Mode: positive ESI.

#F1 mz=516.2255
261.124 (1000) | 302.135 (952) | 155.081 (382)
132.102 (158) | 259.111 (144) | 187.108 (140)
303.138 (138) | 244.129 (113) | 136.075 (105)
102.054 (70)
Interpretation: Low-mass fragments fit 102.054 C4H8NO2+. No formula scored well. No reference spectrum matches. Elutes at 120 s.

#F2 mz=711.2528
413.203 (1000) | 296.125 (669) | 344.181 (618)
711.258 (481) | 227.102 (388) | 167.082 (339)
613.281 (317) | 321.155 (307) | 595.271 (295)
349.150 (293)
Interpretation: Losses from the precursor: H3PO4 to 613.281. No formula scored well. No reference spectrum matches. Elutes at 149 s.

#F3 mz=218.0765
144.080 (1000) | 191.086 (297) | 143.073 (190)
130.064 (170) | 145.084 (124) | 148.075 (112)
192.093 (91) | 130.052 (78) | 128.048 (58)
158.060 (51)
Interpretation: Formula candidates: C10H11F3NO+ (score 0.09, explains 53%). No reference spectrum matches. Elutes at 151 s.

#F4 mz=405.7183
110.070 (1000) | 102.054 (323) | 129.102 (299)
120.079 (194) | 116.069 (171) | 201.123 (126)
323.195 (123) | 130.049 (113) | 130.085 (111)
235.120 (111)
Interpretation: Low-mass fragments fit 116.069 C5H10NO2+, 102.054 C4H8NO2+. No formula scored well. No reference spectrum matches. Elutes at 225 s.

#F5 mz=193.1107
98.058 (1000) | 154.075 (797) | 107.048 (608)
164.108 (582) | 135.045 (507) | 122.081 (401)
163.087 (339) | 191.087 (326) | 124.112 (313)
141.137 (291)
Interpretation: Low-mass fragments fit 141.137 C8H17N2+. No formula scored well. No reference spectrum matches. Elutes at 267 s.

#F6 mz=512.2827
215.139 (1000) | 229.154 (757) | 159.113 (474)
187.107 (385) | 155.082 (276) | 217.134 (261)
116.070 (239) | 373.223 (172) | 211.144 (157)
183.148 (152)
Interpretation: Low-mass fragments fit 116.070 C5H10NO2+. No formula scored well. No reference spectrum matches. Elutes at 305 s.

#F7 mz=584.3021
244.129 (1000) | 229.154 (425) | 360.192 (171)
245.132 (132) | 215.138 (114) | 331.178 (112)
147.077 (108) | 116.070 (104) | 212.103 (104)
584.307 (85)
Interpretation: Best ion formula, uncertain: C30H42N5O7+. Another ion of the same compound would help confirm this. Elutes at 334 s.
Peak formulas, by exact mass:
116.070 = C5H10NO2+
147.077 = C5H11N2O3+
212.103 = C9H14N3O3+
215.138 = C10H19N2O3+
229.154 = C11H21N2O3+
584.307 = C30H42N5O7+ precursor

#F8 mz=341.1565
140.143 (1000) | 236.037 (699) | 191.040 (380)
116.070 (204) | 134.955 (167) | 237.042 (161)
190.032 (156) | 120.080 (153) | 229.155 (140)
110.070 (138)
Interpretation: Low-mass fragments fit 140.143 C9H18N+, 116.070 C5H10NO2+. No formula scored well. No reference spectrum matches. Elutes at 338 s.

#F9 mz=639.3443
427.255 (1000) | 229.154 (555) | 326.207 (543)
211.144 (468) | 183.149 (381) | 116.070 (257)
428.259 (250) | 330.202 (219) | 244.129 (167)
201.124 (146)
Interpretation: Likely formula C33H46N6O7 ([M+H]+, ion C33H47N6O7+). This scan alone may not settle the call. Elutes at 348 s.
Peak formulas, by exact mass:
116.070 = C5H10NO2+
183.149 = C10H19N2O+
201.124 = C9H17N2O3+
211.144 = C11H19N2O2+
229.154 = C11H21N2O3+

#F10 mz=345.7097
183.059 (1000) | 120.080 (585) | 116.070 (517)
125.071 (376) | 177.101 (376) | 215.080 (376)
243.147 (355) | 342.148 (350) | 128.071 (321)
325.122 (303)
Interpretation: Low-mass fragments fit 116.070 C5H10NO2+. No formula scored well. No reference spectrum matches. Elutes at 359 s.

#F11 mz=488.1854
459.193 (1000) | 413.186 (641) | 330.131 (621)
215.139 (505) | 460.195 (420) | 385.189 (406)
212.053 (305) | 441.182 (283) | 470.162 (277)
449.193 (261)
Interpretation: No formula scored well. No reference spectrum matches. Elutes at 393 s.

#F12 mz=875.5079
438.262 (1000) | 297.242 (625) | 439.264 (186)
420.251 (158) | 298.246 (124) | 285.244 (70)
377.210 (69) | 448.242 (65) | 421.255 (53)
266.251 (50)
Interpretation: Best ion formula, uncertain: C40H81N2O14P2+. Class: Glycerophospholipids. Elutes at 558 s.

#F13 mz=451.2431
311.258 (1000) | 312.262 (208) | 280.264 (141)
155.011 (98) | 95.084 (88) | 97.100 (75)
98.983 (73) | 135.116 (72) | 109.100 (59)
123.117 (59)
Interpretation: Best ion formula, uncertain: C21H40O8P+. Elutes at 587 s.
Peak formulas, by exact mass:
95.084 = C7H11+
97.100 = C7H13+
98.983 = H4O4P+
109.100 = C8H13+
123.117 = C9H15+
135.116 = C10H15+
311.258 = C19H35O3+

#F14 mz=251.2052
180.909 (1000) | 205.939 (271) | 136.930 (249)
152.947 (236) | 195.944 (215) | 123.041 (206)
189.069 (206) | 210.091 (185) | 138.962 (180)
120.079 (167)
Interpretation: Best ion formula, uncertain: C13H28N2NaO+. Another ion of the same compound would help confirm this. Much of the strong signal is not assigned to this ion. Elutes at 589 s.

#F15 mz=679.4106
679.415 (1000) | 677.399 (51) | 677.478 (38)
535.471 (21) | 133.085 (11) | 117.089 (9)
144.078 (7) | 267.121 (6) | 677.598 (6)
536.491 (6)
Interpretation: Best ion formula, uncertain: C39H60NaO8+. This scan alone may not settle the call. Elutes at 765 s.

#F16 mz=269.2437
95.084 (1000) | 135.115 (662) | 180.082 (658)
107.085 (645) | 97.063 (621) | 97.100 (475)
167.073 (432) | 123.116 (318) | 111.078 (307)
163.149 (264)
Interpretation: Best ion formula, uncertain: C17H33O2+. Elutes at 792 s.
Peak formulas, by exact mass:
95.084 = C7H11+
97.063 = C6H9O+
97.100 = C7H13+
107.085 = C8H11+
111.078 = C7H11O+
123.116 = C9H15+
135.115 = C10H15+

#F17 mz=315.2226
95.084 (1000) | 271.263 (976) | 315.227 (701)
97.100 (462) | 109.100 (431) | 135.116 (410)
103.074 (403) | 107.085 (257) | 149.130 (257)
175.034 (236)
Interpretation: Low-mass fragments fit 97.100 C7H13+. No formula scored well. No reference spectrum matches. Elutes at 827 s.

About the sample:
Species: Photorhabdus or Xenorhabdus
Instrument: impact
Preparation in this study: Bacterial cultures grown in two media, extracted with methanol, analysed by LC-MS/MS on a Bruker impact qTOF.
Material: bacterial culture extract
Extract: methanol
Method: Bruker impact qTOF LC-MS/MS
Title: PhotoXeno Thai screen
Keywords: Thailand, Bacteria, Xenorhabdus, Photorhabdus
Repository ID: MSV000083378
